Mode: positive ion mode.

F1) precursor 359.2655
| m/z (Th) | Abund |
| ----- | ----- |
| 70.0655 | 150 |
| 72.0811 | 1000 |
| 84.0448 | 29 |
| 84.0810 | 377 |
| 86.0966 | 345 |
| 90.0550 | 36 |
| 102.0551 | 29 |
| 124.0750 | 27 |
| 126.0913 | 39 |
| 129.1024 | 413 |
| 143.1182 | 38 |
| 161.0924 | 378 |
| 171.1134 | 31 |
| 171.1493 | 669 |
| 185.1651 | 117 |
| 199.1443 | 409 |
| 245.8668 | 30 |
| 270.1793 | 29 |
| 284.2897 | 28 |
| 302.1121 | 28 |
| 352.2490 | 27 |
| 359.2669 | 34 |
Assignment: Tentative formulas, best first: C17H35N4O4+ (91% of fragment height). If right, neutral C17H34N4O4, [M+H]+. Under C17H35N4O4+: fragments: 199.1443 C10H19N2O2+, 185.1651 C10H21N2O+, 171.1493 C9H19N2O+, 161.0924 C6H13N2O3+, 129.1024 C6H13N2O+, 86.0966 C5H12N+, 84.0810 C5H10N+, 72.0811 C4H10N+, 70.0655 C4H8N+. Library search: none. RT = 41 s

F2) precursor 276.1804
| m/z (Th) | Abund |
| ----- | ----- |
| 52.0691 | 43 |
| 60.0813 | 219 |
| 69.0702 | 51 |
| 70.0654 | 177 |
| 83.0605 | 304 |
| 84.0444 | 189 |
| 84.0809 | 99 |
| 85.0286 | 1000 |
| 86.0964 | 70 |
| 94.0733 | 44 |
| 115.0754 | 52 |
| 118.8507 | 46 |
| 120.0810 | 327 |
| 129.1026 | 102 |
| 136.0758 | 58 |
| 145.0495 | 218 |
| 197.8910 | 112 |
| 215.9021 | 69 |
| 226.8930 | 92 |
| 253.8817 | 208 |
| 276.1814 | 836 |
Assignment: Tentatively the lipid CAR 6:0;O (C13H25NO5, [M+H]+). RT = 52 s.
Peak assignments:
- 60.0813: C3H10N+
- 69.0702: C5H9+
- 70.0654: C4H8N+
- 84.0444: C4H6NO+
- 84.0809: C5H10N+
- 85.0286: C4H5O2+
- 86.0964: C5H12N+
- 115.0754: C6H11O2+
- 120.0810: C8H10N+
- 136.0758: C8H10NO+
- 145.0495: C6H9O4+
- 276.1814: precursor

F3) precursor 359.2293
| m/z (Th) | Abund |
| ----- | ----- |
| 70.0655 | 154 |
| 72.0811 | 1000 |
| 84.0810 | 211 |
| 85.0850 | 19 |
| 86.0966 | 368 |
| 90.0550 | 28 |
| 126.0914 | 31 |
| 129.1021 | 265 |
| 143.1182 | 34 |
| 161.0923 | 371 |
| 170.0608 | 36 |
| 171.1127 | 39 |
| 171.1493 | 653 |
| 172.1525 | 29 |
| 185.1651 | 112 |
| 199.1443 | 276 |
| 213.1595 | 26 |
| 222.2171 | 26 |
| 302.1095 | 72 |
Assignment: Tentatively CC(NC(=O)C(C)NC(=O)C(NC(=O)C(N)C(C)C)C(C)C)C(=O)O or a related isomer (C16H30N4O5, [M+H]+). RT = 42 s.
Peak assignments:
- 70.0655: C4H8N+
- 72.0811: C4H10N+
- 84.0810: C5H10N+
- 86.0966: C5H12N+
- 129.1021: C6H13N2O+
- 161.0923: C6H13N2O3+
- 171.1493: C9H19N2O+
- 185.1651: C10H21N2O+
- 199.1443: C10H19N2O2+
Chance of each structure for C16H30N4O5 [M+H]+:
- CC(NC(=O)C(C)NC(=O)C(NC(=O)C(N)C(C)C)C(C)C)C(=O)O, p=0.65
- something else, p=0.35

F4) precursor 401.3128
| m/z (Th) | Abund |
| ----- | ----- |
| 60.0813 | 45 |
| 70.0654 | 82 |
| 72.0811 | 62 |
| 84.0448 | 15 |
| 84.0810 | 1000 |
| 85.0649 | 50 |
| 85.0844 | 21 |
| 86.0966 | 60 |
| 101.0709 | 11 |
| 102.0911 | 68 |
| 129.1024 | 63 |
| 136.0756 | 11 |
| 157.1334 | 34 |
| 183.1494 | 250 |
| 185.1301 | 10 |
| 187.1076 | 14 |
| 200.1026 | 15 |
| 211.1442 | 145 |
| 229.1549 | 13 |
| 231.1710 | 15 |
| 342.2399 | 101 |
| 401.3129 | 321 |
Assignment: Tentative composition C20H41N4O4+. RT = 42 s.
Peak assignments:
- 60.0813: C3H10N+
- 70.0654: C4H8N+
- 72.0811: C4H10N+
- 84.0810: C5H10N+
- 85.0649: C5H9O+
- 86.0966: C5H12N+
- 102.0911: C5H12NO+
- 129.1024: C6H13N2O+
- 183.1494: C10H19N2O+
- 211.1442: C11H19N2O2+
- 342.2399: C17H32N3O4+
- 401.3129: precursor

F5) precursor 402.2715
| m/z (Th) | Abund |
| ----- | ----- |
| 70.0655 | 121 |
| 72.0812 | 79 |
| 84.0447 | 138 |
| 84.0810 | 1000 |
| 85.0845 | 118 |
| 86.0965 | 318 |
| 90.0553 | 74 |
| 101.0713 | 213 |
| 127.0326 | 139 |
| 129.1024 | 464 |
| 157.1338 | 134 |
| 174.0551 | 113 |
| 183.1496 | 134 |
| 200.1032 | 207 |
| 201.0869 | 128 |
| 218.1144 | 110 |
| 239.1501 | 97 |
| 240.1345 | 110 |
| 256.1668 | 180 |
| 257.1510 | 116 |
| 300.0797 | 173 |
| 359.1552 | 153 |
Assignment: Ion C18H36N5O5+, likely [M+H]+ of C18H35N5O5; structure open. Class: Polypeptides. RT = 40 s.
Peak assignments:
- 70.0655: C4H8N+
- 72.0812: C4H10N+
- 84.0447: C4H6NO+
- 84.0810: C5H10N+
- 86.0965: C5H12N+
- 90.0553: C3H8NO2+
- 101.0713: C4H9N2O+
- 129.1024: C6H13N2O+
- 157.1338: C8H17N2O+
- 174.0551: C10H8NO2+
- 183.1496: C10H19N2O+
- 200.1032: C8H14N3O3+
- 201.0869: C8H13N2O4+
- 218.1144: C8H16N3O4+
- 239.1501: C11H19N4O2+
- 240.1345: C11H18N3O3+

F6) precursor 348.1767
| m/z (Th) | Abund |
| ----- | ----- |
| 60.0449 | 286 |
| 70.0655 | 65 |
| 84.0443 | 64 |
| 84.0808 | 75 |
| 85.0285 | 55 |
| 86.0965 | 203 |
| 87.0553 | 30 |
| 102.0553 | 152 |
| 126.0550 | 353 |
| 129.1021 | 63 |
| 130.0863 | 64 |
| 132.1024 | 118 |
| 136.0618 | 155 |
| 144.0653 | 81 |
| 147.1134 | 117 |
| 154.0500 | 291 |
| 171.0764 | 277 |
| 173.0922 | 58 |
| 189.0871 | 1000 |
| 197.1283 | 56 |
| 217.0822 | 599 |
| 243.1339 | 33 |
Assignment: Tentatively Ser-Glu-Ile, CCC(C)C(NC(=O)C(CCC(=O)O)NC(=O)C(N)CO)C(=O)O or a related isomer (C14H25N3O7, [M+H]+). RT = 48 s.
Peak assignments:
- 60.0449: C2H6NO+
- 70.0655: C4H8N+
- 84.0443: C4H6NO+
- 84.0808: C5H10N+
- 85.0285: C4H5O2+
- 86.0965: C5H12N+
- 102.0553: C4H8NO2+
- 126.0550: C6H8NO2+
- 129.1021: C6H13N2O+
- 130.0863: C6H12NO2+
- 132.1024: C6H14NO2+
- 144.0653: C6H10NO3+
- 147.1134: C6H15N2O2+
- 154.0500: C7H8NO3+
- 171.0764: C7H11N2O3+
- 173.0922: C7H13N2O3+
- 189.0871: C7H13N2O4+
- 197.1283: C10H17N2O2+
- 217.0822: C8H13N2O5+
Chance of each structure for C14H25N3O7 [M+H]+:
- Ser-Glu-Leu, CC(C)CC(NC(=O)C(CCC(=O)O)NC(=O)C(N)CO)C(=O)O, p=0.24
- Ser-Glu-Ile, CCC(C)C(NC(=O)C(CCC(=O)O)NC(=O)C(N)CO)C(=O)O, p=0.07
- something else, p=0.69

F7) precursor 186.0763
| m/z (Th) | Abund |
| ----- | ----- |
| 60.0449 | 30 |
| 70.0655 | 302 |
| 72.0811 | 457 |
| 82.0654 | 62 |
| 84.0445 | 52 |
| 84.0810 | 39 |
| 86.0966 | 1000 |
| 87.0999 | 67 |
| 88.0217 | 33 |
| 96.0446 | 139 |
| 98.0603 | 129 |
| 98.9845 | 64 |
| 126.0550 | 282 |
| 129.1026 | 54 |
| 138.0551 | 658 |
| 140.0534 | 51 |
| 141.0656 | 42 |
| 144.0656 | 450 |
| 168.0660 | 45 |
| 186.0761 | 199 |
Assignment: [M+H-2H2O]+ of C8H15NO6; best candidate, uncertain: N-acetylglucosamine, CC(=O)NC1C(O)OC(CO)C(O)C1O. RT = 48 s.
Peak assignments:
- 70.0655: C4H8N+
- 72.0811: C4H10N+
- 82.0654: C5H8N+
- 84.0445: C4H6NO+
- 86.0966: C5H12N+
- 96.0446: C5H6NO+
- 98.0603: C5H8NO+
- 126.0550: C6H8NO2+
- 138.0551: C7H8NO2+
- 144.0656: C6H10NO3+
- 168.0660: C8H10NO3+
- 186.0761: precursor
Chance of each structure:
- N-acetylglucosamine, CC(=O)NC1C(O)OC(CO)C(O)C1O as [M+H-2H2O]+, p=0.59
- CC(=O)NC1C2OCC(O2)C(O)C1O as [M+H-H2O]+, p=0.06
- N-Acetyl-D-Mannosamine, CC(=O)NC(C=O)C(O)C(O)C(O)CO as [M+H-2H2O]+, p=0.04
- CC(=O)NC1=CC(O)C(CO)OC1O as [M+H-H2O]+, p=0.04
- something else, p=0.27

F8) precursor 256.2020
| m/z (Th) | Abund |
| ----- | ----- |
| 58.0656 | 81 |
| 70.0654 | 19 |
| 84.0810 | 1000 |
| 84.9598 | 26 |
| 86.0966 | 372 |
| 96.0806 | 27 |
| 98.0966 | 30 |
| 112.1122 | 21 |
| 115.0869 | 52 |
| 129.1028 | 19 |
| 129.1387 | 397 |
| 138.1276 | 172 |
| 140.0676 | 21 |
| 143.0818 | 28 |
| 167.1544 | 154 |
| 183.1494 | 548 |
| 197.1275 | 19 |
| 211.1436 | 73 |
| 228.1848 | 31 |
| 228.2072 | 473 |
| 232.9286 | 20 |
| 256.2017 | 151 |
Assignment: Tentative composition C13H26N3O2+. RT = 44 s.
Peak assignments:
- 58.0656: C3H8N+
- 84.0810: C5H10N+
- 86.0966: C5H12N+
- 115.0869: C5H11N2O+
- 129.1387: C7H17N2+
- 138.1276: C9H16N+
- 167.1544: C10H19N2+
- 183.1494: C10H19N2O+
- 211.1436: C11H19N2O2+
- 228.2072: C12H26N3O+
- 256.2017: precursor

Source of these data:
Sample origin: Mus musculus
Acquired on: Q Exactive
Preparation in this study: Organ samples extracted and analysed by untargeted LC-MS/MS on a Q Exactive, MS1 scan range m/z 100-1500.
Sex: female
Material: spleen
Title: ABX 3D Mouse Plates 22-28
MassIVE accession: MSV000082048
